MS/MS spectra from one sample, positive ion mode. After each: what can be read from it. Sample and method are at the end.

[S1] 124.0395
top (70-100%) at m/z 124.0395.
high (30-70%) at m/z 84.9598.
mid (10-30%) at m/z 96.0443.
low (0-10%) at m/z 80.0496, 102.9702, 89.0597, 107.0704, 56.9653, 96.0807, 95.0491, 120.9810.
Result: Precursor loses CO to 96.0443, CO2 to 80.0496. Ion formula C6H6NO2+; adduct and structure open. RT = 0.3 min

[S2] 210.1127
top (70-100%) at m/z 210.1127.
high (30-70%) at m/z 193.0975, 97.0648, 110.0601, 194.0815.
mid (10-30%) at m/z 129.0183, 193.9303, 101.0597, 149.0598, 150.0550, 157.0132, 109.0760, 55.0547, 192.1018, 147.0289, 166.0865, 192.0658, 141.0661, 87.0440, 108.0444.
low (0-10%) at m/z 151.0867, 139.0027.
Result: Precursor loses H2O to 192.1018. C11H16NO3+; most likely C11H15NO3 as [M+H]+. No structure assigned. RT = 0.4 min.
Ranked candidates for C11H15NO3 [M+H]+: p-Lactophenetide, CCOc1ccc(NC(=O)C(C)O)cc1, p=11% | not listed, p=89%

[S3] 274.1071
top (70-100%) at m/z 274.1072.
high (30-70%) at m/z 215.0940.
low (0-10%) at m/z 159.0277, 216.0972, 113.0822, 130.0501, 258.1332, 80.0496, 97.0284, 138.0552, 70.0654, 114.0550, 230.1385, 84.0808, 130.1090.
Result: Tentative composition C15H16NO4+. A better scan would help confirm this. RT = 0.4 min

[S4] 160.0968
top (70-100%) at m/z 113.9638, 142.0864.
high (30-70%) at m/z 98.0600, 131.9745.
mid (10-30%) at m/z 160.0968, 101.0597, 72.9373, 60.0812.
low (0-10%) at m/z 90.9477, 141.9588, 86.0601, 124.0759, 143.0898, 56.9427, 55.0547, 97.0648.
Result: Precursor loses H2O to 142.0864. C7H14NO3+; most likely C7H13NO3 as [M+H]+. No structure assigned. RT = 0.4 min

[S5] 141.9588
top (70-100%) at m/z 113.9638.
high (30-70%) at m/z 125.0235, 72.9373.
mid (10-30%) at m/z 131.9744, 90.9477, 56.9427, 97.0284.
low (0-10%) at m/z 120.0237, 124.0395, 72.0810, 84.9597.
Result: Reads as inorganic or metal-containing ion. RT = 0.4 min

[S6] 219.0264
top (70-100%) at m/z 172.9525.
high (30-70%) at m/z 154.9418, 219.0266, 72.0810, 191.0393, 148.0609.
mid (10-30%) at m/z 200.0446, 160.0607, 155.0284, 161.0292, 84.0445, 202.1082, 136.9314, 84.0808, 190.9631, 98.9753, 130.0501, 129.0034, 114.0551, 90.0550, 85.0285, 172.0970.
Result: Low-mass fragments fit 130.0501 C5H8NO3+, 114.0551 C5H8NO2+, 84.0445 C4H6NO+. Possible markers: 84.0445 (glutamate or glutamine fragment). RT = 0.3 min

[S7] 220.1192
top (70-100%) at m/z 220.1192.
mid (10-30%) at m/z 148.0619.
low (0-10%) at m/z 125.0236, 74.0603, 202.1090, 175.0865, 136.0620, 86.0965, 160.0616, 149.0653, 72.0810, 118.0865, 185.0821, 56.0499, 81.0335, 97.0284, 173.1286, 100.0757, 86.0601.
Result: Precursor loses H2O to 202.1090. Tentative composition C10H14N5O+. RT = 0.3 min

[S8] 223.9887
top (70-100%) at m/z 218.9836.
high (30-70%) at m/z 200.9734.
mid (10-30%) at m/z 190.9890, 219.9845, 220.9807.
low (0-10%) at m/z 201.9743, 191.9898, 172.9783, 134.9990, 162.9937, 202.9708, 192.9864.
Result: Reads as metal adduct ion. RT = 0.2 min

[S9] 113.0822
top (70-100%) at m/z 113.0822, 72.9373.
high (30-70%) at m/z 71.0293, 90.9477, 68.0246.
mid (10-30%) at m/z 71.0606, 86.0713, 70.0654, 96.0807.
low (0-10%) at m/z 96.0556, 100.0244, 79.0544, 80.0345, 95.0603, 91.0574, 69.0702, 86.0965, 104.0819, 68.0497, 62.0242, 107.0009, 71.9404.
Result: Precursor loses HCN to 86.0713, C2H7N to 68.0246. C4H9N4+; most likely C4H8N4 as [M+H]+. No structure assigned. RT = 0.3 min

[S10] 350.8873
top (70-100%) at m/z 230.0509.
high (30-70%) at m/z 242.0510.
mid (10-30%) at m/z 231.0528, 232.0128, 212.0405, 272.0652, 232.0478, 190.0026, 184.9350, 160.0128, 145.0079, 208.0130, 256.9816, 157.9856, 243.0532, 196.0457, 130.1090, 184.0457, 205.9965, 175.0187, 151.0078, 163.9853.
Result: Reads as inorganic or metal-containing ion. A better scan would help confirm this. RT = 0.2 min

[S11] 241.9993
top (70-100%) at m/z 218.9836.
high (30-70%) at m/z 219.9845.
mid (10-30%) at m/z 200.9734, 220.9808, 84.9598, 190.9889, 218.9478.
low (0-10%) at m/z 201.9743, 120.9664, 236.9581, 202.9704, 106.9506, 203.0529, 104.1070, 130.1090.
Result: Reads as inorganic or metal-containing ion. RT = 0.2 min

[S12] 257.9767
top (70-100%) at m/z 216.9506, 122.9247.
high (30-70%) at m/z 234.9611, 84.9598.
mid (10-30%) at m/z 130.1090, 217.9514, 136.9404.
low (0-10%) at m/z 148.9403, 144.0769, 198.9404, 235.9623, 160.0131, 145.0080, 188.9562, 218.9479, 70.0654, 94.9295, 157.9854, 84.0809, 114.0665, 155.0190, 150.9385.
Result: Reads as inorganic or metal-containing ion. A better scan would help confirm this. RT = 0.2 min

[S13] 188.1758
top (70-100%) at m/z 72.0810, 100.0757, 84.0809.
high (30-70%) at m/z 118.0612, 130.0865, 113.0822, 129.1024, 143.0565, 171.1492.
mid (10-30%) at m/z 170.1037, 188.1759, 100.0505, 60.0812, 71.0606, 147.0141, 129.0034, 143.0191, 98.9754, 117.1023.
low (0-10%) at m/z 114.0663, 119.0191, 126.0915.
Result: Precursor loses NH3 to 171.1492, C3H9N to 129.1024. Tentatively N1-Acetylspermidine, CC(=O)NCCCNCCCCN or a related isomer (C9H21N3O, [M+H]+). RT = 0.2 min.
Ranked candidates for C9H21N3O [M+H]+: N1-Acetylspermidine, CC(=O)NCCCNCCCCN, p=35% | N8-Acetylspermidine, CC(=O)NCCCCNCCCN, p=5% | CNCCCNCCCNC(C)=O (in silico), p=3% | not listed, p=57%

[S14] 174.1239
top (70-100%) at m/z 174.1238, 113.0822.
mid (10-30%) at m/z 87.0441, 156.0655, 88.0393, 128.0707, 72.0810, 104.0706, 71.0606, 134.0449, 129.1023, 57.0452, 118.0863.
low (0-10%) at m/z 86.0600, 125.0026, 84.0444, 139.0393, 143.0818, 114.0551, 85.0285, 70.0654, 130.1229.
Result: Precursor loses CH3NO to 129.1023. C7H16N3O2+; most likely C7H15N3O2 as [M+H]+. No structure assigned. Class: Carboxylic acids and derivatives. RT = 0.4 min.
Ranked candidates for C7H15N3O2 [M+H]+: CN=C(NC)NCCCC(=O)O (in silico), p=15% | not listed, p=85%

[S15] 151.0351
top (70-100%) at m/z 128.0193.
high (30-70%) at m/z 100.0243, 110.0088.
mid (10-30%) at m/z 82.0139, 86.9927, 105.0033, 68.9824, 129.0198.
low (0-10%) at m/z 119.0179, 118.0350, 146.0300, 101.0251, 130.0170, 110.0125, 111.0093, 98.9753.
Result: Reads as magnesium adduct ion (MgC5H7N2O2+). A better scan would help confirm this. RT = 0.2 min

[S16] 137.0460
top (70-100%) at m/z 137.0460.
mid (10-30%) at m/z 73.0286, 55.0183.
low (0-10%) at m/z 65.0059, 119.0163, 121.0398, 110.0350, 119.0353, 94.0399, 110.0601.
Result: C5H5N4O+; most likely C5H4N4O as [M+H]+. No structure assigned. RT = 0.3 min

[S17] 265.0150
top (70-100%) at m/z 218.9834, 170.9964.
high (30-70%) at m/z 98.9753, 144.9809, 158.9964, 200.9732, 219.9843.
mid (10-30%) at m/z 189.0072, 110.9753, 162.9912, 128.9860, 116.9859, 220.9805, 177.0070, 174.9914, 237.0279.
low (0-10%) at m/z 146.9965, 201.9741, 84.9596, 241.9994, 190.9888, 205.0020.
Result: Reads as calcium adduct ion (CaC12H10O3Na+). RT = 0.2 min

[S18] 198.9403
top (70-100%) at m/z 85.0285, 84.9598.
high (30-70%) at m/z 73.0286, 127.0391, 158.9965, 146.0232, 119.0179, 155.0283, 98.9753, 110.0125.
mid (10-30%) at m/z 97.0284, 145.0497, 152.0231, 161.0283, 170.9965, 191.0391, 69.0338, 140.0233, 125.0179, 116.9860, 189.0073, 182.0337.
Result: No confident match or formula. RT = 0.2 min

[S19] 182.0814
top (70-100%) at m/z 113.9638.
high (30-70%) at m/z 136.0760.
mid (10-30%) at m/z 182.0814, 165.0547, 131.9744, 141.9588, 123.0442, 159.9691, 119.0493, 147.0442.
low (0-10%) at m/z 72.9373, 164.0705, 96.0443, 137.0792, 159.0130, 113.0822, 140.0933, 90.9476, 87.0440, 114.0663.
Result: Precursor loses NH3 to 165.0547, H2O + NH3 to 147.0442, CH2O2 to 136.0760. Ion formula C9H12NO3+; adduct and structure open. RT = 0.4 min

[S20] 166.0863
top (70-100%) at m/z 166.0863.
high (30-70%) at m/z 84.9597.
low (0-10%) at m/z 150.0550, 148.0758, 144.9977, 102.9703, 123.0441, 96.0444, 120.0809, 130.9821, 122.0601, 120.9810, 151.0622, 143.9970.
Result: Precursor loses H2O to 148.0758. Ion formula C9H12NO2+; adduct and structure open. RT = 0.3 min

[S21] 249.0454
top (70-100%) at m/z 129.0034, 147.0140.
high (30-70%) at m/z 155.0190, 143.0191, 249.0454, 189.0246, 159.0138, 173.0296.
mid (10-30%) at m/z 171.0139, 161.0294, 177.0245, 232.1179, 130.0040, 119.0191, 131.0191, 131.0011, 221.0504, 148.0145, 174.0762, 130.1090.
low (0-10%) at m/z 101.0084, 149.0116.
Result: Precursor loses CO to 221.0504, C2H4O2 to 189.0246. RT = 0.3 min

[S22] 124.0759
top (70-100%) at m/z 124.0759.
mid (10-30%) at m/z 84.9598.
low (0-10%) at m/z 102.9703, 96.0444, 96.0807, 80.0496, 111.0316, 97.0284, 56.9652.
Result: Precursor loses C2H4 to 96.0444. Ion formula C7H10NO+; adduct and structure open. A better scan would help confirm this. RT = 0.3 min

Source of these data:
Organism: Homo sapiens
MS platform: Q Exactive
Study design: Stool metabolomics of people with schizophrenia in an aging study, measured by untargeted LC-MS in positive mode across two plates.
Material: stool
Method: positive mode, Q Exactive
Clinical group: schizophrenia
Project: Schizophrenia and aging study
